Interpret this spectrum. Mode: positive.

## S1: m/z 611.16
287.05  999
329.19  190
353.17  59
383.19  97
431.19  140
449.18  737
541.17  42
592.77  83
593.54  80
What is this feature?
Best ion formula, uncertain: C27H31O16+.
Chance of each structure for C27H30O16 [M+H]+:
- Cyanidin-3,5-di-O-glucoside, [O-]c1cc(-c2[o+]c3cc(O)cc(OC4OC(CO)C(O)C(O)C4O)c3cc2OC2OC(CO)C(O)C(O)C2O)ccc1O 0.10
- Cyanidin-3-O-sophoroside, [O-]c1cc(-c2[o+]c3cc(O)cc(O)c3cc2OC2OC(CO)C(O)C(O)C2OC2OC(CO)C(O)C(O)C2O)ccc1O 0.03
- none of these 0.87

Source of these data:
Acquired on: LTQ-FT
